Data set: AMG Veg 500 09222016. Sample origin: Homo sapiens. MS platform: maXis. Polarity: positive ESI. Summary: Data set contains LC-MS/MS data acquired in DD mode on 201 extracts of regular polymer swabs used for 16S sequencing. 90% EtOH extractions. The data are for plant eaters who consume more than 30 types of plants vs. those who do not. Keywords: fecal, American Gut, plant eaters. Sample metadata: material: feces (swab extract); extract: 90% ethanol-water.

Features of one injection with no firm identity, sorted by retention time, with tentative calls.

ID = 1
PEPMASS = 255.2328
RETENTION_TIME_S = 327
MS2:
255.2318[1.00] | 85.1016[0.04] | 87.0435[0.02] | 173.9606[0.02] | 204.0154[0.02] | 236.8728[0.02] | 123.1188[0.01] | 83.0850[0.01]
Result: Likely formula C16H30O2 ([M+H]+, ion C16H31O2+). (p = 0.74).
Peaks: 83.0850 C6H11+ loss of C10H20O2; 85.1016 C6H13+ loss of C10H18O2; 87.0435 C4H7O2+ loss of C12H24; 255.2318 C16H31O2+ precursor
Ranked candidates for C16H30O2 [M+H]+: Dodecyl methacrylate, C=C(C)C(=O)OCCCCCCCCCCCC (44%); 9E-Tetradecenyl acetate, CCCCC=CCCCCCCCCOC(C)=O (10%); 8Z-Tetradecenyl acetate, CCCCCC=CCCCCCCCOC(C)=O (7%); none of these (39%)

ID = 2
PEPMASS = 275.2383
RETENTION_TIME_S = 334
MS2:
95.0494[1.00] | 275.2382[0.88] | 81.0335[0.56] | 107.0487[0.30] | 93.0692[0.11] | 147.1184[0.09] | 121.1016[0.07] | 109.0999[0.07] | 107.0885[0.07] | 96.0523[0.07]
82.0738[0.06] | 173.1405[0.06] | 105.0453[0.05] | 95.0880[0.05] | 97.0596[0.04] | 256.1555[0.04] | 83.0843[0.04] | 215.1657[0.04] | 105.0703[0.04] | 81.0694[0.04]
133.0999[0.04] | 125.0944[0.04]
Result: The ion is C19H31O+. A better scan would help confirm this. (p = 0.97).
Peaks: 81.0335 C5H5O+ loss of C14H26; 81.0694 C6H9+ loss of C13H22O; 93.0692 C7H9+ loss of C12H22O; 95.0494 C6H7O+ loss of C13H24; 105.0703 C8H9+ loss of C11H22O; 107.0487 C7H7O+ loss of C12H24; 121.1016 C9H13+ loss of C10H18O; 275.2382 C19H31O+ precursor

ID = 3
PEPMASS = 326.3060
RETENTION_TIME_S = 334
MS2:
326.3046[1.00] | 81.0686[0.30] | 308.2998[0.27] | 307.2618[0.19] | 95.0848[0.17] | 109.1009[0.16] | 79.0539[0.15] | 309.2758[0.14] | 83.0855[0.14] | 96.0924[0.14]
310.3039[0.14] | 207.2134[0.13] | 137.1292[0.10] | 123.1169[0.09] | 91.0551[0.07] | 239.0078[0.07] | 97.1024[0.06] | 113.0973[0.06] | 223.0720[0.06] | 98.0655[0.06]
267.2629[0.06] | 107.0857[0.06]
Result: The ion is C20H40NO2+.

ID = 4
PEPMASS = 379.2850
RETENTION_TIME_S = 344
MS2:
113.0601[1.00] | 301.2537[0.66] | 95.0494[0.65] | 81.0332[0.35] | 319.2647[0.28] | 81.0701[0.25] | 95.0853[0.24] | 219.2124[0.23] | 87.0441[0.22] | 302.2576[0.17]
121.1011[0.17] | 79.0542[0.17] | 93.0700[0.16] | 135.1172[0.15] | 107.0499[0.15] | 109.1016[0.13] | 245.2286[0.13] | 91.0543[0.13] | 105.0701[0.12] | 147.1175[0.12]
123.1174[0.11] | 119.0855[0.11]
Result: [M+H]+ of C23H38O4; a weak lead is Persenone A, CCCCCC=CCC=CCCCCCC=CC(=O)CC(O)COC(C)=O or something close to it. (p = 0.52).
Peaks: 79.0542 C6H7+; 81.0332 C5H5O+; 81.0701 C6H9+; 87.0441 C4H7O2+; 91.0543 C7H7+; 93.0700 C7H9+; 95.0494 C6H7O+; 95.0853 C7H11+; 105.0701 C8H9+; 107.0499 C7H7O+; 109.1016 C8H13+; 113.0601 C6H9O2+; 119.0855 C9H11+; 121.1011 C9H13+; 123.1174 C9H15+; 135.1172 C10H15+; 147.1175 C11H15+; 301.2537 C21H33O+ loss of C2H6O3; 319.2647 C21H35O2+ loss of C2H4O2
Ranked candidates for C23H38O4 [M+H]+: Persenone A, CCCCCC=CCC=CCCCCCC=CC(=O)CC(O)COC(C)=O (52%); none of these (48%)

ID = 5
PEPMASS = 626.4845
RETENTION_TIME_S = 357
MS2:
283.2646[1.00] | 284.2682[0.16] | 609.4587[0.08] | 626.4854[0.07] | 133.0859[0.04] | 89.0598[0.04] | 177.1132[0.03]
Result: [M+NH4]+ of C32H64O10; a weak lead is CCCCCCCCCCCCCCCC(=O)OCCOCCOCCOCCOCCOCCOCCOCCO or something close to it. Class: Fatty Acyls. (p = 0.69).
Peaks: 133.0859 C6H13O3+; 283.2646 C18H35O2+; 609.4587 C32H65O10+ loss of NH3; 626.4854 C32H68NO10+ precursor
Ranked candidates for C32H64O10 [M+NH4]+: CCCCCCCCCCCCCCCC(=O)OCCOCCOCCOCCOCCOCCOCCOCCO (69%); none of these (31%)

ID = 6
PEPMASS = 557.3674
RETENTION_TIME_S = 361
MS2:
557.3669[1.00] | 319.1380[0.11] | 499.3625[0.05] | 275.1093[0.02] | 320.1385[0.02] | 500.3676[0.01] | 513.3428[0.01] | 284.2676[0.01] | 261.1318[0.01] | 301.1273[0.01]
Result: [M+Na]+ of C28H54O9; probably CCCCCCCCCCCCCCCC(=O)OCCOCCOCCOCCOCCOCC(=O)O or a near isomer. Class: Carboxylic acids and derivatives. (p = 0.74).
Peaks: 261.1318 C10H22NaO6+; 301.1273 C12H22NaO7+; 319.1380 C12H24NaO8+; 557.3669 C28H54NaO9+ precursor
Ranked candidates for C28H54O9 [M+Na]+: CCCCCCCCCCCCCCCC(=O)OCCOCCOCCOCCOCCOCC(=O)O (74%); none of these (26%)

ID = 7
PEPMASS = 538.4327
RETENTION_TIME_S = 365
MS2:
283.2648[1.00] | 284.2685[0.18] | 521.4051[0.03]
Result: [M+NH4]+ of C28H56O8; probably CCCCCCCCCCCCCCCC(=O)OCCOCCOCCOCCOCCOCCO or a near isomer. Class: Fatty Acyls. (p = 0.72).
Peaks: 283.2648 C18H35O2+
Ranked candidates for C28H56O8 [M+NH4]+: CCCCCCCCCCCCCCCC(=O)OCCOCCOCCOCCOCCOCCO (72%); none of these (28%)

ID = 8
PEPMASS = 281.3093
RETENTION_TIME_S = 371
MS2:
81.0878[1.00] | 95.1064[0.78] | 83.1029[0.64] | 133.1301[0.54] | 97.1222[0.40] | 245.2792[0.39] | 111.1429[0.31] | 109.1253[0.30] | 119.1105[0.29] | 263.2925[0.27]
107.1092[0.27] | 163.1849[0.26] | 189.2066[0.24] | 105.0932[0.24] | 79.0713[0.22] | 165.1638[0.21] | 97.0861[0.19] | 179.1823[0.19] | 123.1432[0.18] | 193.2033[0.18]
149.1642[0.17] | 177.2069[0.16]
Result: Formula: undetermined. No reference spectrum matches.
